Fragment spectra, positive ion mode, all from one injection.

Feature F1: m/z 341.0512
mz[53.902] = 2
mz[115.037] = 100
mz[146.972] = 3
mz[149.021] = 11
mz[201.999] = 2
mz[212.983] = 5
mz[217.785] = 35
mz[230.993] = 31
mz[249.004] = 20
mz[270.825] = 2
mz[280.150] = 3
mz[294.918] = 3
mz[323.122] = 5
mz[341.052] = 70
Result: [M+Na]+ of C9H18O10S; a weak lead is O=S(=O)(O)CC1OC(OCC(O)CO)C(O)C(O)C1O or something close to it. (p = 0.52). Eluted at 112 s.
Assigned peaks: 341.052 = precursor; 249.004 = C6H10NaO7S+ loss of C3H8O3; 115.037 = C3H8NaO3+
Structure candidates for C9H18O10S [M+Na]+, most likely first: O=S(=O)(O)CC1OC(OCC(O)CO)C(O)C(O)C1O 40%; O=S(=O)(O)CC1OC(OC(CO)CO)C(O)C(O)C1O 13%; none of these 47%

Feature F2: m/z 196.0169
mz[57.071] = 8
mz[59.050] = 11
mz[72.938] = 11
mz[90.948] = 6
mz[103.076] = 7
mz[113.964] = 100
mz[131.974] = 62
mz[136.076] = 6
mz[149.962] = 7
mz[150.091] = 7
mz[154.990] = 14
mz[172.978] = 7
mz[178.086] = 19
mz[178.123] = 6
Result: Reads as iron adduct ion (FeC6H10N3O+). (p = 0.89). Eluted at 154 s.

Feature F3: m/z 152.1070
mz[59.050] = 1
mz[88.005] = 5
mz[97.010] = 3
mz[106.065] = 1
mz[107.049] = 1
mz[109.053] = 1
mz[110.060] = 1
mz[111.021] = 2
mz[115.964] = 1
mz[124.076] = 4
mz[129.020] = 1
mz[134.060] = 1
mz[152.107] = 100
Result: Ion C9H14NO+, likely [M+H]+ of C9H13NO; structure open. Eluted at 125 s.

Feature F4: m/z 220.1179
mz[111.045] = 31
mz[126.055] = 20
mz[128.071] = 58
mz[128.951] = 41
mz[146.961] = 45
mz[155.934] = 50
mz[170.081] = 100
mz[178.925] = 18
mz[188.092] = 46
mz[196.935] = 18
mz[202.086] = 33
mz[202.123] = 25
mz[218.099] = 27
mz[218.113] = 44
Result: Ion C9H18NO5+, likely [M+H]+ of C9H17NO5; structure open. Eluted at 117 s.

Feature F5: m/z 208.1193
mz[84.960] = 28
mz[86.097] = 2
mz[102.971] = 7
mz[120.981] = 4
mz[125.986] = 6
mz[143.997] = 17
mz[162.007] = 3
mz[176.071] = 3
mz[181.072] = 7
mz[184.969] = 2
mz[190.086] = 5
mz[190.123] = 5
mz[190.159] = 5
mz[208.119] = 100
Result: Ion formula probably C9H14N5O+. The call may need more than this one scan. Eluted at 151 s.

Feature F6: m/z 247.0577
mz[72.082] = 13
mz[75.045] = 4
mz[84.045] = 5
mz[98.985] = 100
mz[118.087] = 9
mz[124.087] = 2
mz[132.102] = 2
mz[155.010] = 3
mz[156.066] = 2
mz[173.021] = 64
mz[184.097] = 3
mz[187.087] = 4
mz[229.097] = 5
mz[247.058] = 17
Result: [M+H]+ of C6H15O8P; a weak lead is glycero-3-phospho-(1'-glycerol), O=P(O)(OCC(O)CO)OCC(O)CO or something close to it. (p = 0.51). Eluted at 112 s.
Assigned peaks: 247.058 = precursor; 173.021 = C3H10O6P+ loss of C3H6O2; 98.985 = H4O4P+
Structure candidates for C6H15O8P [M+H]+, most likely first: glycero-3-phospho-(1'-glycerol), O=P(O)(OCC(O)CO)OCC(O)CO 32%; bis(1,3-dihydroxypropan-2-yl) hydrogen phosphate, O=P(O)(OC(CO)CO)OC(CO)CO 8%; O=P(O)(OCC(O)CO)OC(CO)CO 5%; none of these 55%

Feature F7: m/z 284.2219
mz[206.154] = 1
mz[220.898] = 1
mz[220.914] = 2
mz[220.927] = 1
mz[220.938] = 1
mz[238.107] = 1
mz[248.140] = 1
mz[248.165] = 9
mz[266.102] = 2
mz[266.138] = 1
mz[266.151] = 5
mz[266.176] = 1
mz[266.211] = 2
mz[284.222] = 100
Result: Neutral losses: H2O to 266.211. No confident formula. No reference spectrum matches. Eluted at 139 s.

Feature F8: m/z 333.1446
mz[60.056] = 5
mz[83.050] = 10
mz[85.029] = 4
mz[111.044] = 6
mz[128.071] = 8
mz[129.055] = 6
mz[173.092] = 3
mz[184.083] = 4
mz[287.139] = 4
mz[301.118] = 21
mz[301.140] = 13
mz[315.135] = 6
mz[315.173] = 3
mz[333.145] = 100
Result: Ion formula probably C17H21N2O5+. (p = 0.51). Eluted at 107 s.
Assigned peaks: 333.145 = precursor; 315.135 = C17H19N2O4+ loss of H2O; 301.118 = C16H17N2O4+ loss of CH4O; 287.139 = C16H19N2O3+ loss of CH2O2; 173.092 = C7H13N2O3+; 129.055 = C6H9O3+; 128.071 = C6H10NO2+; 111.044 = C6H7O2+; 85.029 = C4H5O2+; 83.050 = C5H7O+

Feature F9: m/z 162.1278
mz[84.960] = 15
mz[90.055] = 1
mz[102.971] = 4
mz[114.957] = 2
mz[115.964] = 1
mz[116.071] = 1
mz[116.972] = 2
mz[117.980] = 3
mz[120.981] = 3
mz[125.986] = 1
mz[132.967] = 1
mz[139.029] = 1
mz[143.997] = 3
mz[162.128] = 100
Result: No confident formula. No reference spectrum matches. Eluted at 99 s.

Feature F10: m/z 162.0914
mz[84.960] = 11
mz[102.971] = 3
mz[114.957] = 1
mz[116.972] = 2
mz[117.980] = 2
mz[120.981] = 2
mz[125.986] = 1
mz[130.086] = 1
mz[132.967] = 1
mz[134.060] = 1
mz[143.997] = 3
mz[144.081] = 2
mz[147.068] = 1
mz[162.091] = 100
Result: Ion formula probably C10H12NO+. Another ion of the same compound would help confirm this. Eluted at 106 s.

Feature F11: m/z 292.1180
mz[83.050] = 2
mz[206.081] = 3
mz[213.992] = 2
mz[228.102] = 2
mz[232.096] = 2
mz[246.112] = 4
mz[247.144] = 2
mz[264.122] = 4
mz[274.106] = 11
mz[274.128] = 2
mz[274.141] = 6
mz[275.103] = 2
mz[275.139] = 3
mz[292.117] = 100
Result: Ion formula probably C15H18NO5+. Eluted at 127 s.

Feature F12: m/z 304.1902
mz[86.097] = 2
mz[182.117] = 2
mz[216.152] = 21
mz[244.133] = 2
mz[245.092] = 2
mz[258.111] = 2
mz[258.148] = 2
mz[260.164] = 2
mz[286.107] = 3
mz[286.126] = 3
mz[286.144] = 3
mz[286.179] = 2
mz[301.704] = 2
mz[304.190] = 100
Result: Ion formula probably C18H26NO3+. (p = 0.81). Eluted at 151 s.
Assigned peaks: 304.190 = precursor; 260.164 = C16H22NO2+ loss of C2H4O; 244.133 = C15H18NO2+ loss of C3H8O; 216.152 = C15H20O+•; 182.117 = C10H16NO2+; 86.097 = C5H12N+

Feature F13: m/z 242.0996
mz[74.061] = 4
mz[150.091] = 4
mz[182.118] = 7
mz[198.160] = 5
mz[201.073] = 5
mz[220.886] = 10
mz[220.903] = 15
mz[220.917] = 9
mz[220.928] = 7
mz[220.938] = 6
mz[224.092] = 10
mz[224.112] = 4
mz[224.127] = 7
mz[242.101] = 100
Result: Ion formula probably C9H17NNaO5+. This scan alone may not settle the call. Eluted at 92 s.

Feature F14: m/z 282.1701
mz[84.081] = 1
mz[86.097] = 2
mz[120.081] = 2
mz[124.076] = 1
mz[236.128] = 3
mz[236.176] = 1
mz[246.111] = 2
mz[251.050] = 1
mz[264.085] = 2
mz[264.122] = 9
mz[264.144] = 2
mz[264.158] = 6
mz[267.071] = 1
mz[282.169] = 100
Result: Ion C15H24NO4+, likely [M+H]+ of C15H23NO4; structure open. Eluted at 102 s.

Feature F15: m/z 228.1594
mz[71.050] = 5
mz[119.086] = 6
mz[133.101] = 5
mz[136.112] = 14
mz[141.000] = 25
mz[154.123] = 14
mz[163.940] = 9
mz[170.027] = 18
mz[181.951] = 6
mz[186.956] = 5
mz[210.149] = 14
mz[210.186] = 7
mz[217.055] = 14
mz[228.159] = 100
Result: Ion C12H22NO3+, likely [M+H]+ of C12H21NO3; structure open. Eluted at 115 s.

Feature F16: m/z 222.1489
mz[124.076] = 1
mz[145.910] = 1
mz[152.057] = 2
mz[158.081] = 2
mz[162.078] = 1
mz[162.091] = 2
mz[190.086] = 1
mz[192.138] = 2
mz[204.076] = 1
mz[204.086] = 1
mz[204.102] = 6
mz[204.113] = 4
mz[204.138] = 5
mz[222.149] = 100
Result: Composition C13H20NO2+; not identified further. Eluted at 99 s.

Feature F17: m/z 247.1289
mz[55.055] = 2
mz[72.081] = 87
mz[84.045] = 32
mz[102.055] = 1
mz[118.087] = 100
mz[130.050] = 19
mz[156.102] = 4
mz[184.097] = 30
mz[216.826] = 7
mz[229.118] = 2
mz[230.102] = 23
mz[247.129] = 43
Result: Likely gamma-glutamylvaline, CC(C)C(NC(=O)CCC(N)C(=O)O)C(=O)O (C10H18N2O5, [M+H]+). Likely class: Carboxylic acids and derivatives. (p = 0.71). Eluted at 108 s.
Assigned peaks: 247.129 = precursor; 230.102 = C10H16NO5+ loss of NH3; 184.097 = C9H14NO3+ loss of CH5NO2; 130.050 = C5H8NO3+; 118.087 = C5H12NO2+; 84.045 = C4H6NO+; 72.081 = C4H10N+ valine immonium
Structure candidates for C10H18N2O5 [M+H]+, most likely first: gamma-glutamylvaline, CC(C)C(NC(=O)CCC(N)C(=O)O)C(=O)O 71%; 2-amino-5-[[(1S)-1-carboxybutyl]amino]-5-oxopentanoic acid, CCCC(NC(=O)CCC(N)C(=O)O)C(=O)O 4%; none of these 25%

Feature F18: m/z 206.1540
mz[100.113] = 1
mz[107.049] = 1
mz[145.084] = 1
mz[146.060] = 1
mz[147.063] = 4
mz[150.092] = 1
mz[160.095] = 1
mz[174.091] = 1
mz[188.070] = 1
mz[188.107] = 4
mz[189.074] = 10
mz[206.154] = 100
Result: Ion formula probably C13H20NO+. Another ion of the same compound would help confirm this. Eluted at 135 s.

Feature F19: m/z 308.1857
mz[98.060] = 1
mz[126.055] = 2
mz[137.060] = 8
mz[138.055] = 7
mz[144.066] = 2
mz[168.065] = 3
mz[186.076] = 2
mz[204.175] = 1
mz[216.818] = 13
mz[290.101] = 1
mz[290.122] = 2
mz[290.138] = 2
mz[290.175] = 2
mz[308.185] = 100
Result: Ion formula probably C17H26NO4+. (p = 0.87). Eluted at 116 s.
Assigned peaks: 308.185 = precursor; 290.175 = C17H24NO3+ loss of H2O; 204.175 = C14H22N+; 186.076 = C8H12NO4+; 168.065 = C8H10NO3+; 144.066 = C6H10NO3+; 138.055 = C7H8NO2+; 137.060 = C8H9O2+; 126.055 = C6H8NO2+; 98.060 = C5H8NO+
Structure candidates for C17H25NO4 [M+H]+, most likely first: Ibopamine, CNCCc1ccc(OC(=O)C(C)C)c(OC(=O)C(C)C)c1 10%; none of these 90%

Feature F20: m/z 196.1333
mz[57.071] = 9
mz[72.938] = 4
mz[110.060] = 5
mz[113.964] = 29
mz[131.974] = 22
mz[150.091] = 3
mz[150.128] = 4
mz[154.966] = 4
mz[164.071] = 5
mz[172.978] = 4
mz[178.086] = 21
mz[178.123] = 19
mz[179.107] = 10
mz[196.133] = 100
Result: Ion formula probably C11H18NO2+. Eluted at 107 s.

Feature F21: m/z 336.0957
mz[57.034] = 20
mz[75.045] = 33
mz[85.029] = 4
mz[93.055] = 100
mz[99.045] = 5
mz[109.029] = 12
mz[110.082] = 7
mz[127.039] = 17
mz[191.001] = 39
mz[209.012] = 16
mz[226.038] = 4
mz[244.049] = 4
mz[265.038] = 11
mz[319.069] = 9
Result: [M+NH4]+ of C9H18O10S; a weak lead is O=S(=O)(O)CC1OC(OCC(O)CO)C(O)C(O)C1O or something close to it. Likely class: Glycerolipids. (p = 0.52). Eluted at 111 s.
Assigned peaks: 265.038 = C9H13O7S+ loss of H9NO3; 226.038 = C6H12NO6S+; 209.012 = C6H9O6S+; 191.001 = C6H7O5S+; 127.039 = C6H7O3+; 109.029 = C6H5O2+; 99.045 = C5H7O2+; 93.055 = C3H9O3+; 75.045 = C3H7O2+; 57.034 = C3H5O+
Structure candidates for C9H18O10S [M+NH4]+, most likely first: O=S(=O)(O)CC1OC(OCC(O)CO)C(O)C(O)C1O 40%; O=S(=O)(O)CC1OC(OC(CO)CO)C(O)C(O)C1O 9%; none of these 51%

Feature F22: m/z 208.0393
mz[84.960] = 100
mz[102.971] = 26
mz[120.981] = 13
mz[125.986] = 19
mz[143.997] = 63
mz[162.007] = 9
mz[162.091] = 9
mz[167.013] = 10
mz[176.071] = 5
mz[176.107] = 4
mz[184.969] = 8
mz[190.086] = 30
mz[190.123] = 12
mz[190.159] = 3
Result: Reads as inorganic or metal-containing ion. (p = 0.80). Eluted at 153 s.

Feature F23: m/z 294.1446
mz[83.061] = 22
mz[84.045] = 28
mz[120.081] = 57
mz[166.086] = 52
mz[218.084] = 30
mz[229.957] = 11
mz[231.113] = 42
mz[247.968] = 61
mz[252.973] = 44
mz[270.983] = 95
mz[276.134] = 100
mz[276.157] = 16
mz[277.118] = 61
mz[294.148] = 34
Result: [M+H]+ of C14H19N3O4; a weak lead is Gln-Phe, NC(=O)CCC(N)C(=O)NC(Cc1ccccc1)C(=O)O or something close to it. Likely class: Carboxylic acids and derivatives. (p = 0.51). Eluted at 108 s.
Assigned peaks: 294.148 = precursor; 277.118 = C14H17N2O4+ loss of NH3; 276.134 = C14H18N3O3+ loss of H2O; 231.113 = C13H15N2O2+ loss of CH5NO2; 166.086 = C9H12NO2+; 120.081 = C8H10N+; 84.045 = C4H6NO+; 83.061 = C4H7N2+
Structure candidates for C14H19N3O4 [M+H]+, most likely first: Gln-Phe, NC(=O)CCC(N)C(=O)NC(Cc1ccccc1)C(=O)O 42%; none of these 58%

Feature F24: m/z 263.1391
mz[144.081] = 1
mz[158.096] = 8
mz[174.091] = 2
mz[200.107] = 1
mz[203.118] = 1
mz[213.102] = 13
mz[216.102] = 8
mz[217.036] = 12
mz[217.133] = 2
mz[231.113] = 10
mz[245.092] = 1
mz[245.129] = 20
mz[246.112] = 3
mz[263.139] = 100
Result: Ion C14H19N2O3+, likely [M+H]+ of C14H18N2O3; structure open. (p = 0.87). Eluted at 113 s.
Assigned peaks: 263.139 = precursor; 246.112 = C14H16NO3+ loss of NH3; 245.129 = C14H17N2O2+ loss of H2O; 231.113 = C13H15N2O2+ loss of CH4O; 217.133 = C13H17N2O+ loss of CH2O2; 216.102 = C13H14NO2+ loss of CH5NO; 213.102 = C13H13N2O+ loss of CH6O2; 203.118 = C12H15N2O+ loss of C2H4O2; 200.107 = C13H14NO+ loss of CH5NO2; 174.091 = C11H12NO+ loss of C3H7NO2; 158.096 = C11H12N+; 144.081 = C10H10N+

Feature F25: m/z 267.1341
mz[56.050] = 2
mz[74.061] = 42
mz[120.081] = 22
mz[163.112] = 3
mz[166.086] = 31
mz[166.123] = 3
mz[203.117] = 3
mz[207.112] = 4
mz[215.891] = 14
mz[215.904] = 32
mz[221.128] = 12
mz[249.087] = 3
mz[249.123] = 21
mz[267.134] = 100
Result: Likely H-Thr-Phe-OH, CC(O)C(N)C(=O)NC(Cc1ccccc1)C(=O)O or a close isomer (C13H18N2O4, [M+H]+). (p = 0.87). Eluted at 113 s.
Assigned peaks: 267.134 = precursor; 249.123 = C13H17N2O3+ loss of H2O; 221.128 = C12H17N2O2+ loss of CH2O2; 207.112 = C11H15N2O2+ loss of C2H4O2; 166.123 = C10H16NO+; 166.086 = C9H12NO2+; 163.112 = C11H15O+; 120.081 = C8H10N+; 74.061 = C3H8NO+; 56.050 = C3H6N+
Structure candidates for C13H18N2O4 [M+H]+, most likely first: H-Thr-Phe-OH, CC(O)C(N)C(=O)NC(Cc1ccccc1)C(=O)O 87%; none of these 13%

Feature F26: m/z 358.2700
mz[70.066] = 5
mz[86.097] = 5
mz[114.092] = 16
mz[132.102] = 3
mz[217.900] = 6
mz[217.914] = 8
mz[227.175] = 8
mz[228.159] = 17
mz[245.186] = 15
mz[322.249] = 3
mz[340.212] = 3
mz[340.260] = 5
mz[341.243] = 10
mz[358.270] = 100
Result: [M+H]+ of C18H35N3O4; best candidate, uncertain: 6-[6-(6-aminohexanoylamino)hexanoylamino]hexanoic acid, NCCCCCC(=O)NCCCCCC(=O)NCCCCCC(=O)O. (p = 0.66). Eluted at 137 s.
Assigned peaks: 358.270 = precursor; 340.260 = C18H34N3O3+ loss of H2O; 322.249 = C18H32N3O2+ loss of 2 H2O; 245.186 = C12H25N2O3+; 228.159 = C12H22NO3+; 227.175 = C12H23N2O2+; 132.102 = C6H14NO2+; 114.092 = C6H12NO+; 86.097 = C5H12N+; 70.066 = C4H8N+
Structure candidates for C18H35N3O4 [M+H]+, most likely first: 6-[6-(6-aminohexanoylamino)hexanoylamino]hexanoic acid, NCCCCCC(=O)NCCCCCC(=O)NCCCCCC(=O)O 66%; none of these 34%

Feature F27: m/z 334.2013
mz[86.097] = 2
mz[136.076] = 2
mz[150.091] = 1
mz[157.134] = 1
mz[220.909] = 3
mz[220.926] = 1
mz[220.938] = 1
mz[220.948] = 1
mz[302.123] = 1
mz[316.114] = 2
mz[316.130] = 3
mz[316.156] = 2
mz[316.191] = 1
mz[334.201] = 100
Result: Ion formula probably C19H28NO4+. Eluted at 140 s.

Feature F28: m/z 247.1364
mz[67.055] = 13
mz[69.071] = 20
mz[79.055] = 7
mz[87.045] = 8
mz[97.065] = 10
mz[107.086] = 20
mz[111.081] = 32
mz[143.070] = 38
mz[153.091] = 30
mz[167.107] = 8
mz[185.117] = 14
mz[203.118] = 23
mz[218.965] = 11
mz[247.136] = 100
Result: Ranked ion formulas (unconfirmed): C12H23O3S+ 0.81. The first would be C12H22O3S as [M+H]+. Under C12H23O3S+: fragments: 185.117 C10H17O3+, 167.107 C10H15O2+, 153.091 C9H13O2+, 143.070 C7H11O3+, 111.081 C7H11O+, 107.086 C8H11+, 97.065 C6H9O+, 87.045 C4H7O2+, 79.055 C6H7+, 69.071 C5H9+, 67.055 C5H7+. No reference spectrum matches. Eluted at 134 s.

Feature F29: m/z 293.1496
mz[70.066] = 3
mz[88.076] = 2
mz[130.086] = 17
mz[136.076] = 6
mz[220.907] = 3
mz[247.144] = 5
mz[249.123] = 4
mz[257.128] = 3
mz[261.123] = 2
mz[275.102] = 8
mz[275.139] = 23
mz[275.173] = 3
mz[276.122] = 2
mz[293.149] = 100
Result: Ion formula probably C15H21N2O4+. (p = 0.84). Eluted at 132 s.
Assigned peaks: 293.149 = precursor; 275.139 = C15H19N2O3+ loss of H2O; 261.123 = C14H17N2O3+ loss of CH4O; 249.123 = C13H17N2O3+ loss of C2H4O; 247.144 = C14H19N2O2+ loss of CH2O2; 136.076 = C8H10NO+; 130.086 = C6H12NO2+; 88.076 = C4H10NO+; 70.066 = C4H8N+

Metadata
Source given for the study: environmental samples
This injection: extract: PPL solid-phase extraction; material: algae extract 45% in marine DOM; method: laboratory 8
Title: DOM LC-MS/MS Interlab Comparison 2020 COMPILED Dataset
